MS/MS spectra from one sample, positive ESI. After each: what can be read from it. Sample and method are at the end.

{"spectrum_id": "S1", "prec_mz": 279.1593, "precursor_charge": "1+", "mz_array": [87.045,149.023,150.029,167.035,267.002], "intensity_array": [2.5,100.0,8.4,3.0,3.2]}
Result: Ion C16H23O4+, likely [M+H]+ of C16H22O4; structure open. Class: Benzene and substituted derivatives. RT = 4 s.
Possible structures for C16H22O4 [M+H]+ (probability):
- Dibutyl phthalate, CCCCOC(=O)c1ccccc1C(=O)OCCCC: 0.30
- Diisobutyl phthalate, CC(C)COC(=O)c1ccccc1C(=O)OCC(C)C: 0.08
- something else: 0.62

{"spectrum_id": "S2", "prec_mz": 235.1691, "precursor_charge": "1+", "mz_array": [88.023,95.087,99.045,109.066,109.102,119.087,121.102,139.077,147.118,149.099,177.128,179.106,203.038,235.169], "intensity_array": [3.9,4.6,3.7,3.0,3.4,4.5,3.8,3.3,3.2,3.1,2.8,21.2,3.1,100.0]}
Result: Neutral losses: C4H8 to 179.106. Peaks explained: 121.102 C9H13+, 119.087 C9H11+, 95.087 C7H11+. The ion is C15H23O2+. RT = 5 s

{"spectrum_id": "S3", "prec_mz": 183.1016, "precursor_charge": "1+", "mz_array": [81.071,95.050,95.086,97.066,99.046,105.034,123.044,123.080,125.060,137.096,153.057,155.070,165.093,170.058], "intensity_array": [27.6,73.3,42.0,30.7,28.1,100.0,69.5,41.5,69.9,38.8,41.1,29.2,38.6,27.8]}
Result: Neutral losses: C2H4 to 155.070, CH2O2 to 137.096, C2H4O2 to 123.080. Assigned ions: 125.060 C7H9O2+, 123.080 C8H11O+, 123.044 C7H7O2+, 105.034 C7H5O+, 95.086 C7H11+, 95.050 C6H7O+. Ion C10H15O3+, likely [M+H]+ of C10H14O3; structure open. RT = 5 s

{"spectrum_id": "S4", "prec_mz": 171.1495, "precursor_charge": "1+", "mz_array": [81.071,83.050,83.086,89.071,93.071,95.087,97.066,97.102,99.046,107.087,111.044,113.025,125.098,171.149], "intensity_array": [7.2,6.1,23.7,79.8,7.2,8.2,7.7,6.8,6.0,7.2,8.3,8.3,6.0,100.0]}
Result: Assigned ions: 97.102 C7H13+, 89.071 C3H9N2O+, 83.086 C6H11+, 83.050 C5H7O+, 81.071 C6H9+. Ion C9H19N2O+, likely [M+H]+ of C9H18N2O; structure open. RT = 5 s.
Possible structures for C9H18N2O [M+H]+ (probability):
- 3-Cyclohexyl-1,1-dimethylurea, CN(C)C(=O)NC1CCCCC1: 0.24
- 1-Cyclohexyl-3-ethylurea, CCNC(=O)NC1CCCCC1: 0.05
- something else: 0.71

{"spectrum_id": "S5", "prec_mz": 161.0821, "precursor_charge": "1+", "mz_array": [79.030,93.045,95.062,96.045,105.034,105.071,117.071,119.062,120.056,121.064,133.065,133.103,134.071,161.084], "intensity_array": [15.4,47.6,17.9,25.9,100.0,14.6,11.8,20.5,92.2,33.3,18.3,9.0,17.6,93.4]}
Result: Neutral losses: HCN to 134.071. The ion is C8H9N4+. RT = 5 s

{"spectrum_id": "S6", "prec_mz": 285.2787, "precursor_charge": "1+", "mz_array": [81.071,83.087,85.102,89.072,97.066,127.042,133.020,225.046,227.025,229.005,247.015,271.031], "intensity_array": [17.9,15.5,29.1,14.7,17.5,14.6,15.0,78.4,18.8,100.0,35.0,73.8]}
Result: Tentative composition C18H37O2+. Some main peaks are unassigned, so the spectrum may be mixed. RT = 8 s

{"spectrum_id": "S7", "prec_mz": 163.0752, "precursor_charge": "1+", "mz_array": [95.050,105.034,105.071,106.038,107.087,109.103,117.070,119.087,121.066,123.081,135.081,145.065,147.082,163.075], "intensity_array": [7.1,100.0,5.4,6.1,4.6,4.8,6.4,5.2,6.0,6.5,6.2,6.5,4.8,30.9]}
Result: The ion is C10H11O2+. This scan alone may not settle the call. RT = 11 s.
Possible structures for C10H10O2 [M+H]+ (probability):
- Benzoylacetone, CC(=O)CC(=O)c1ccccc1: 0.24
- Allyl benzoate, C=CCOC(=O)c1ccccc1: 0.06
- something else: 0.70

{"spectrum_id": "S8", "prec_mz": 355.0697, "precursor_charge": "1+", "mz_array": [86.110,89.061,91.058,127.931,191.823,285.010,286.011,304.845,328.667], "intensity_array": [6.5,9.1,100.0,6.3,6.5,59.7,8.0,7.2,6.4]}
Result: Reads as siloxane background ion. This scan alone may not settle the call. RT = 12 s

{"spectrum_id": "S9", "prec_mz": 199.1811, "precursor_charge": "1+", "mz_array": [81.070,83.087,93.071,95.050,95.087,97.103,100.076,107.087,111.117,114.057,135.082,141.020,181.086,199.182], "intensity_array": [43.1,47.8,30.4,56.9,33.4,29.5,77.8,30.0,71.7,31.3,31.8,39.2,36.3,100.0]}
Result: Tentative composition C11H23N2O+. Another ion of the same compound would help confirm this. RT = 12 s

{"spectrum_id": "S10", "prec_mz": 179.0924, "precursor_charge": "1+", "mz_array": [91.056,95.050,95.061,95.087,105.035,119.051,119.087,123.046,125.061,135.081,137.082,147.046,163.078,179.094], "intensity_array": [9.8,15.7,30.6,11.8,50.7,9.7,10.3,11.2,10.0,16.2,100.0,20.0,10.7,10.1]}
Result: Neutral losses: C2H2O to 137.082. Tentative composition C8H11N4O+. This scan alone may not settle the call. RT = 14 s

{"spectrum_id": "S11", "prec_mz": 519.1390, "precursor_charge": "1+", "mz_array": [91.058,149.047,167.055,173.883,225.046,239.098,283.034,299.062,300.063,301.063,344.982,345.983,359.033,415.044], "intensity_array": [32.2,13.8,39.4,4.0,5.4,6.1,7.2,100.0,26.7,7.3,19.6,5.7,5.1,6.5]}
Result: Reads as siloxane background ion. RT = 16 s

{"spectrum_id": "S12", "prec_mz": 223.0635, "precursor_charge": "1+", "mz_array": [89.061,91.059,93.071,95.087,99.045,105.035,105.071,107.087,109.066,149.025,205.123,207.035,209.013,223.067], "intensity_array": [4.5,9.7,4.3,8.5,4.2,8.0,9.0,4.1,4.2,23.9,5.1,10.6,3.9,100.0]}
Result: By mass alone: 99.045 C5H7O2+, 93.071 C7H9+. RT = 19 s

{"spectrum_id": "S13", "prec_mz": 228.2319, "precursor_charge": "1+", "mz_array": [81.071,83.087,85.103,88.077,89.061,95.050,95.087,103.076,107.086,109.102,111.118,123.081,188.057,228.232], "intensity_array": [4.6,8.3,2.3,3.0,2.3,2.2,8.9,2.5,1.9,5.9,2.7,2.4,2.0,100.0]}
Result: Fragments: 109.102 C8H13+, 88.077 C4H10NO+, 81.071 C6H9+. Tentative composition C14H30NO+. RT = 21 s

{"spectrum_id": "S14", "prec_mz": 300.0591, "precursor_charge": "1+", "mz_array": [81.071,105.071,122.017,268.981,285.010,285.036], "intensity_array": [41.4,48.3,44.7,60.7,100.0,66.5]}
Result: Reads as siloxane background ion. This scan alone may not settle the call. RT = 22 s

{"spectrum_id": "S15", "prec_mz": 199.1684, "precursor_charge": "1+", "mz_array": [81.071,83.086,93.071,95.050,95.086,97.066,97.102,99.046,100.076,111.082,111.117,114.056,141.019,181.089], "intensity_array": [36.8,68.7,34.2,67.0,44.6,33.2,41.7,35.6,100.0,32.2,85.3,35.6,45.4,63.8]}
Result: The ion is C12H23O2+. RT = 23 s

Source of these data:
Listed for the study as a whole: Homo sapiens, environmental samples
Acquired on: Orbitrap (Q-Exactive)
Study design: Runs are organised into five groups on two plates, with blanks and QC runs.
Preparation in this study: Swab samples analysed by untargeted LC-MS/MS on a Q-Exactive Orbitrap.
Material: swab
